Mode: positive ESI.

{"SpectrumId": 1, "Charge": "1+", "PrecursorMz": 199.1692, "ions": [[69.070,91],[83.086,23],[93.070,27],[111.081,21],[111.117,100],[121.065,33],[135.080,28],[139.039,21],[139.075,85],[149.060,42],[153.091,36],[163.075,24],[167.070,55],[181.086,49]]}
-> Ion formula C12H23O2+; adduct and structure open. tR 638 s.

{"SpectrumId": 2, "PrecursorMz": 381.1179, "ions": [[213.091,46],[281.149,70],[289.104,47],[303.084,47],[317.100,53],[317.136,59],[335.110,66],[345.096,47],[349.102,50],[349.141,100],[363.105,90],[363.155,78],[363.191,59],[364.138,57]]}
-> Ion formula C18H21O9+; adduct and structure open. A better scan would help confirm this. tR 640 s.

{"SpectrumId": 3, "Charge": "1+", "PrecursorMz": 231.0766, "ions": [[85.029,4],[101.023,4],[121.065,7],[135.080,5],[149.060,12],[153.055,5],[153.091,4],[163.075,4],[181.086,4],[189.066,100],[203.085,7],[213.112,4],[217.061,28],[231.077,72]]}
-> Ion C12H11N2O3+, likely [M+H]+ of C12H10N2O3; structure open. Estimated probability 0.86. tR 640 s.
Assigned peaks: 231.077 C12H11N2O3+ precursor; 217.061 C11H9N2O3+ (CH2 lost); 189.066 C10H9N2O2+ (C2H2O lost); 163.075 C10H11O2+ (C2N2O lost); 153.055 C8H9O3+ (C4H2N2 lost); 149.060 C9H9O2+ (C3H2N2O lost); 135.080 C9H11O+ (C3N2O2 lost); 121.065 C8H9O+; 101.023 C4H5O3+

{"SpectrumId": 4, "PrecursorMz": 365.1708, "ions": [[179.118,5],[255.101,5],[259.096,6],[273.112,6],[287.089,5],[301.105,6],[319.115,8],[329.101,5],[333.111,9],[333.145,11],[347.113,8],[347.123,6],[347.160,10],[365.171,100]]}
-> Ion formula probably C18H25N2O6+. This spectrum alone may not be enough to confirm it. Estimated probability 0.70. tR 641 s.
Assigned peaks: 365.171 C18H25N2O6+ precursor; 347.160 C18H23N2O5+ (H2O lost); 333.145 C17H21N2O5+ (CH4O lost); 273.112 C16H17O4+ (C2H8N2O2 lost); 259.096 C15H15O4+; 255.101 C16H15O3+; 179.118 C10H15N2O+

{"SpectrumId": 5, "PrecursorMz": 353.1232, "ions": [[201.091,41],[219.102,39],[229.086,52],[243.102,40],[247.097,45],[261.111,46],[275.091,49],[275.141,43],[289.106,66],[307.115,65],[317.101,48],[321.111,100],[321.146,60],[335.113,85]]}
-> Ion C17H21O8+, likely [M+H]+ of C17H20O8; structure open. Estimated probability 0.92. tR 641 s.
Assigned peaks: 335.113 C17H19O7+ (H2O lost); 317.101 C17H17O6+ (2 H2O lost); 275.091 C15H15O5+ (C2H6O3 lost); 261.111 C15H17O4+ (C2H4O4 lost); 247.097 C14H15O4+; 243.102 C15H15O3+; 229.086 C14H13O3+; 219.102 C13H15O3+; 201.091 C13H13O2+

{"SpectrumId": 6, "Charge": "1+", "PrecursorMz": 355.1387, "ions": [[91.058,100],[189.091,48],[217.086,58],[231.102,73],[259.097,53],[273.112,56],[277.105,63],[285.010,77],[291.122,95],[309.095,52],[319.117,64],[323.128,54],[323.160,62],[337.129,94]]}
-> Ion C17H23O8+, likely [M+H]+ of C17H22O8; structure open. Estimated probability 0.92. tR 643 s.
Assigned peaks: 337.129 C17H21O7+ (H2O lost); 291.122 C16H19O5+ (CH2O2 + H2O lost); 273.112 C16H17O4+ (CH6O4 lost); 259.097 C15H15O4+ (C2H8O4 lost); 231.102 C14H15O3+; 217.086 C13H13O3+; 189.091 C12H13O2+

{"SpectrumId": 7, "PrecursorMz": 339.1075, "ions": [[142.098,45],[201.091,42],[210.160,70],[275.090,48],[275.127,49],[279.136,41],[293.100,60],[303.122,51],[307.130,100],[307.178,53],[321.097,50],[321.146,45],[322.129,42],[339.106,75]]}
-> Ion formula C16H19O8+; adduct and structure open. May be an in-source fragment. tR 643 s.

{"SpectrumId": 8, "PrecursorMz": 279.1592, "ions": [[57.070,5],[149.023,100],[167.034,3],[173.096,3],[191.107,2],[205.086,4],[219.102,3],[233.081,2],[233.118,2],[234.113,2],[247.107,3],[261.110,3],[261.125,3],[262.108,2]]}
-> Tentatively Dibutyl phthalate, CCCCOC(=O)c1ccccc1C(=O)OCCCC or a related isomer (C16H22O4, [M+H]+). Class: Benzene and substituted derivatives. Estimated probability 0.52. tR 645 s.
Possible structures for C16H22O4 [M+H]+ (probability): Dibutyl phthalate, CCCCOC(=O)c1ccccc1C(=O)OCCCC: 0.24; Octyl hydrogen phthalate, CCCCCCCCOC(=O)c1ccccc1C(=O)O: 0.08; Butyl isobutyl phthalate, CCCCOC(=O)c1ccccc1C(=O)OCC(C)C: 0.06; Diisobutyl phthalate, CC(C)COC(=O)c1ccccc1C(=O)OCC(C)C: 0.06; not listed: 0.56
Assigned peaks: 149.023 C8H5O3+; 57.070 C4H9+

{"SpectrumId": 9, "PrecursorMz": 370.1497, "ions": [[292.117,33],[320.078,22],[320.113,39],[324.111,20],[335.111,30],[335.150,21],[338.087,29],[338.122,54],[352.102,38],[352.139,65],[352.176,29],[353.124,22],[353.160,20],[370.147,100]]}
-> Mass differences fit NH3 to 353.124, H2O to 352.139. No confident formula. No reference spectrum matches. tR 645 s.

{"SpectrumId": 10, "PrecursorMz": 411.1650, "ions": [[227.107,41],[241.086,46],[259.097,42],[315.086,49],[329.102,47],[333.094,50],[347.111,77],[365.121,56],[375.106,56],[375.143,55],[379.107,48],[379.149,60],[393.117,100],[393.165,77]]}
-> Ion C20H27O9+, likely [M+H]+ of C20H26O9; structure open. Estimated probability 0.70. tR 645 s.
Assigned peaks: 375.143 C20H23O7+ (2 H2O lost); 329.102 C18H17O6+ (C2H10O3 lost); 315.086 C17H15O6+ (C3H12O3 lost); 259.097 C15H15O4+; 227.107 C15H15O2+

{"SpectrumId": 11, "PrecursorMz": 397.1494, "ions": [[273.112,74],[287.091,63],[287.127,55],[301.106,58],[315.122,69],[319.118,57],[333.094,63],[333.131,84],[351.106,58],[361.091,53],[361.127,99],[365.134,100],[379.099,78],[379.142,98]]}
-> Ion C19H25O9+, likely [M+H]+ of C19H24O9; structure open. Estimated probability 0.97. tR 646 s.
Assigned peaks: 361.127 C19H21O7+ (2 H2O lost); 319.118 C17H19O6+ (C2H6O3 lost); 301.106 C17H17O5+ (C2H8O4 lost); 287.091 C16H15O5+; 273.112 C16H17O4+

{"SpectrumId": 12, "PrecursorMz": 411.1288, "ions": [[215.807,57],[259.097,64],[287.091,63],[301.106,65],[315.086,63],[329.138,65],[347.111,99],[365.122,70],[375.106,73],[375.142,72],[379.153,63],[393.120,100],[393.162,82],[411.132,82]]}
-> Ion C19H23O10+, likely [M+H]+ of C19H22O10; structure open. Estimated probability 0.88. tR 646 s.
Assigned peaks: 411.132 C19H23O10+ precursor; 315.086 C17H15O6+ (C2H8O4 lost); 287.091 C16H15O5+; 259.097 C15H15O4+

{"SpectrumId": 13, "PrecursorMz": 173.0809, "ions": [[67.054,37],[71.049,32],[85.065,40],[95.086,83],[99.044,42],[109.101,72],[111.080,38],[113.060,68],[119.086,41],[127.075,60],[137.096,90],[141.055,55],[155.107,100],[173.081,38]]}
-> Ion formula C8H13O4+; adduct and structure open. Estimated probability 0.98. tR 649 s.
Assigned peaks: 173.081 C8H13O4+ precursor; 141.055 C7H9O3+ (CH4O lost); 127.075 C7H11O2+ (CH2O2 lost); 113.060 C6H9O2+ (C2H4O2 lost); 111.080 C7H11O+ (CH2O3 lost); 99.044 C5H7O2+ (C3H6O2 lost); 95.086 C7H11+ (CH2O4 lost); 85.065 C5H9O+ (C3H4O3 lost); 71.049 C4H7O+; 67.054 C5H7+

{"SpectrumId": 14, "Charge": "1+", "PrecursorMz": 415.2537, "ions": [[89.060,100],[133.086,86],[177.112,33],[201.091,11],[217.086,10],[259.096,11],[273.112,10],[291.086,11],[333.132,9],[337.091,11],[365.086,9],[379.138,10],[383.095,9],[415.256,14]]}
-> Likely Nonaethylene glycol, OCCOCCOCCOCCOCCOCCOCCOCCOCCO (C18H38O10, [M+H]+). Estimated probability 0.80. tR 651 s.
Possible structures for C18H38O10 [M+H]+ (probability): Nonaethylene glycol, OCCOCCOCCOCCOCCOCCOCCOCCOCCO: 0.80; not listed: 0.20
Assigned peaks: 415.256 C18H39O10+ precursor; 217.086 C13H13O3+; 201.091 C13H13O2+; 177.112 C8H17O4+; 133.086 C6H13O3+; 89.060 C4H9O2+

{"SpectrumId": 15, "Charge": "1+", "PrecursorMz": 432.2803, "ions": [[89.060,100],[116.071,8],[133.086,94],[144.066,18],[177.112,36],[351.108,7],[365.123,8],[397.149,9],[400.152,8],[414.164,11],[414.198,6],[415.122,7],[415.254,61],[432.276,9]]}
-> Likely Nonaethylene glycol, OCCOCCOCCOCCOCCOCCOCCOCCOCCO (C18H38O10, [M+NH4]+). Class: Organooxygen compounds. Estimated probability 0.83. tR 651 s.
Possible structures for C18H38O10 [M+NH4]+ (probability): Nonaethylene glycol, OCCOCCOCCOCCOCCOCCOCCOCCOCCO: 0.83; not listed: 0.17
Assigned peaks: 432.276 C18H42NO10+ precursor; 415.254 C18H39O10+ (NH3 lost); 177.112 C8H17O4+; 133.086 C6H13O3+; 89.060 C4H9O2+

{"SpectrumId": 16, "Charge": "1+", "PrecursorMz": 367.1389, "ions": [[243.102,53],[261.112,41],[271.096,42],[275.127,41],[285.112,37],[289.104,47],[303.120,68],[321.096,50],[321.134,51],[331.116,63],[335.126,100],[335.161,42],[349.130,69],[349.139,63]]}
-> Ion C18H23O8+, likely [M+H]+ of C18H22O8; structure open. Estimated probability 0.95. tR 653 s.
Assigned peaks: 321.134 C17H21O6+ (CH2O2 lost); 285.112 C17H17O4+ (CH6O4 lost); 271.096 C16H15O4+ (C2H8O4 lost); 261.112 C15H17O4+; 243.102 C15H15O3+

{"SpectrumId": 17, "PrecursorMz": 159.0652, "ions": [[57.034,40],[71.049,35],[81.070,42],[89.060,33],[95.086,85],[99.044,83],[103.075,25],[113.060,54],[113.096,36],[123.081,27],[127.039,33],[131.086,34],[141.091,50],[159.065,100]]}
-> Ion C7H11O4+, likely [M+H]+ of C7H10O4; structure open. Estimated probability 0.88. tR 655 s.
Assigned peaks: 159.065 C7H11O4+ precursor; 127.039 C6H7O3+ (CH4O lost); 113.060 C6H9O2+ (CH2O2 lost); 103.075 C5H11O2+ (C2O2 lost); 99.044 C5H7O2+ (C2H4O2 lost); 89.060 C4H9O2+ (C3H2O2 lost); 81.070 C6H9+ (CH2O4 lost); 71.049 C4H7O+ (C3H4O3 lost); 57.034 C3H5O+

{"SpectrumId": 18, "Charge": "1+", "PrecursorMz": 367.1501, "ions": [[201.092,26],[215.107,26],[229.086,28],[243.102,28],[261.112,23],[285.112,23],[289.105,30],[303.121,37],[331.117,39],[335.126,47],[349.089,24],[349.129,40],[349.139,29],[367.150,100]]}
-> Ion formula probably C17H23N2O7+. This ion alone may not settle the call. tR 656 s.

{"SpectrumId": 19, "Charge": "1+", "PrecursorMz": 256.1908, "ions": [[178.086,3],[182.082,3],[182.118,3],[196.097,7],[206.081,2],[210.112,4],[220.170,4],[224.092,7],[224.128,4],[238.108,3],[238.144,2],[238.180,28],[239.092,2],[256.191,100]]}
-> Ion formula probably C14H26NO3+. Estimated probability 0.72. tR 657 s.
Assigned peaks: 256.191 C14H26NO3+ precursor; 238.180 C14H24NO2+ (H2O lost); 220.170 C14H22NO+ (2 H2O lost); 182.118 C10H16NO2+ (C4H10O lost)

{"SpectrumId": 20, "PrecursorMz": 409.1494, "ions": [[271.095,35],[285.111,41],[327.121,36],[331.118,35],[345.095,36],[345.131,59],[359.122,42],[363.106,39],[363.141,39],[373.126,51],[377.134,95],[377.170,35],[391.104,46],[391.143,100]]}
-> Ion formula probably C20H25O9+. tR 658 s.

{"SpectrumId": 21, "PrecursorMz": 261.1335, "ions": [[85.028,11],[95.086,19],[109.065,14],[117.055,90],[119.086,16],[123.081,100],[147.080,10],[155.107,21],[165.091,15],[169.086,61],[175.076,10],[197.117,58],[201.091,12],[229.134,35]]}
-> Ion C12H21O6+, likely [M+H]+ of C12H20O6; structure open. Estimated probability 0.70. tR 659 s.
Assigned peaks: 197.117 C11H17O3+ (CH2O2 + H2O lost); 175.076 C11H11O2+ (CH10O4 lost); 169.086 C9H13O3+ (C3H8O3 lost); 165.091 C10H13O2+ (C2H8O4 lost); 155.107 C9H15O2+; 147.080 C10H11O+; 123.081 C8H11O+; 119.086 C9H11+; 117.055 C5H9O3+; 109.065 C7H9O+; 95.086 C7H11+; 85.028 C4H5O2+

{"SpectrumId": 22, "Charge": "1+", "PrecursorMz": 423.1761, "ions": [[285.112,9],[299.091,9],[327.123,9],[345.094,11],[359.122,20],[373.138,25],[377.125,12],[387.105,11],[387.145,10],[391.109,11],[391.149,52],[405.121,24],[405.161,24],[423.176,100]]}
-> Mass differences fit CH4O to 391.149. No confident formula. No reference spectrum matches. tR 659 s.

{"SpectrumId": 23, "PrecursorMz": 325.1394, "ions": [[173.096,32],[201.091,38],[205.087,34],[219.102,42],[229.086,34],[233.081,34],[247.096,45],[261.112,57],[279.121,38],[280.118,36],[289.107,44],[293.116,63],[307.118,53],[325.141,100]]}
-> Ion formula probably C15H21N2O6+. Estimated probability 0.75. tR 660 s.
Assigned peaks: 325.141 C15H21N2O6+ precursor; 280.118 C14H18NO5+ (CH3NO lost); 247.096 C14H15O4+ (CH6N2O2 lost); 233.081 C13H13O4+ (C2H8N2O2 lost); 229.086 C14H13O3+ (CH8N2O3 lost); 219.102 C13H15O3+; 205.087 C12H13O3+; 201.091 C13H13O2+; 173.096 C12H13O+

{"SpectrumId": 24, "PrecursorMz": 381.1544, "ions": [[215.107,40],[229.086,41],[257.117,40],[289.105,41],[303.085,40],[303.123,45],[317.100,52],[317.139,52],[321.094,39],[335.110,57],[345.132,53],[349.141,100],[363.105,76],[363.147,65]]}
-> Ion C19H25O8+, likely [M+H]+ of C19H24O8; structure open. A better scan would help confirm this. Estimated probability 0.90. tR 661 s.
Assigned peaks: 317.139 C18H21O5+ (CH2O2 + H2O lost); 303.123 C17H19O5+ (C2H6O3 lost); 257.117 C16H17O3+; 229.086 C14H13O3+; 215.107 C14H15O2+

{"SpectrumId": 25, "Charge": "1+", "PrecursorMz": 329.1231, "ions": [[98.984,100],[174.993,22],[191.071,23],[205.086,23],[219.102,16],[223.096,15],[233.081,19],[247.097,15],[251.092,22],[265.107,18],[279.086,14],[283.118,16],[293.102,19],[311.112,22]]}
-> Mass differences fit H2O to 311.112, 2 H2O to 293.102, CH2O2 to 283.118, CH2O2 + H2O to 265.107. No confident formula. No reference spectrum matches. tR 661 s.

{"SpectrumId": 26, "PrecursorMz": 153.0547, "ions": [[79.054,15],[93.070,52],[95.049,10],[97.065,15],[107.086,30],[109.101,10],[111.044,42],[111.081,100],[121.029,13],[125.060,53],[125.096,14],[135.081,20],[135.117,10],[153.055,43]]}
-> Ion formula C8H9O3+; adduct and structure open. Estimated probability 1.00. tR 663 s.
Assigned peaks: 153.055 C8H9O3+ precursor; 125.060 C7H9O2+ (CO lost); 121.029 C7H5O2+ (CH4O lost); 111.044 C6H7O2+ (C2H2O lost); 97.065 C6H9O+ (C2O2 lost); 95.049 C6H7O+ (C2H2O2 lost); 79.054 C6H7+ (C2H2O3 lost)

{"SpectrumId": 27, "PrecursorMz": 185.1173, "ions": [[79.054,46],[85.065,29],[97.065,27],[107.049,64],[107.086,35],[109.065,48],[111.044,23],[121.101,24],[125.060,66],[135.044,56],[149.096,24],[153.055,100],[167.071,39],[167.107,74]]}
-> Ion C10H17O3+, likely [M+H]+ of C10H16O3; structure open. Estimated probability 0.85. tR 664 s.
Assigned peaks: 167.107 C10H15O2+ (H2O lost); 149.096 C10H13O+ (2 H2O lost); 125.060 C7H9O2+ (C3H8O lost); 121.101 C9H13+ (CH2O2 + H2O lost); 111.044 C6H7O2+ (C4H10O lost); 109.065 C7H9O+ (C3H8O2 lost); 107.086 C8H11+ (C2H6O3 lost); 107.049 C7H7O+ (C3H10O2 lost); 97.065 C6H9O+ (C4H8O2 lost); 85.065 C5H9O+; 79.054 C6H7+

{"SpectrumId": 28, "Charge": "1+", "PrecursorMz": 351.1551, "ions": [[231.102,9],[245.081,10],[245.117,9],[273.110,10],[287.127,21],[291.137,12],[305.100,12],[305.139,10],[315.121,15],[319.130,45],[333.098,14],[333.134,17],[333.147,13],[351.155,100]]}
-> Ion formula probably C17H23N2O6+. A better scan would help confirm this. tR 665 s.

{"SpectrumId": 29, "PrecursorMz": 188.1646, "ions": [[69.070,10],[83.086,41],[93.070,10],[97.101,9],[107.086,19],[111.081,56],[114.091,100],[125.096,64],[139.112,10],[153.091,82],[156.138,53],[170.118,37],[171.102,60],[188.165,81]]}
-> Ion C10H22NO2+, likely [M+H]+ of C10H21NO2; structure open. Estimated probability 0.85. tR 667 s.
Assigned peaks: 188.165 C10H22NO2+ precursor; 156.138 C9H18NO+ (CH4O lost); 139.112 C9H15O+ (CH7NO lost); 125.096 C8H13O+ (C2H9NO lost); 114.091 C6H12NO+ (C4H10O lost); 111.081 C7H11O+ (C3H11NO lost); 107.086 C8H11+ (C2H11NO2 lost); 97.101 C7H13+ (C3H9NO2 lost); 93.070 C7H9+ (C3H13NO2 lost); 83.086 C6H11+; 69.070 C5H9+

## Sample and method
Listed for the study as a whole: Synechococcus, environmental samples
MS platform: Q Exactive HF
Preparation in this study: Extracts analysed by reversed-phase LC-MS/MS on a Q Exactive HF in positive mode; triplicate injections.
Method: positive mode LC-MS/MS, Q Exactive HF
Project: DOM Interlab-LCMS 2021 - Lab24
Accession: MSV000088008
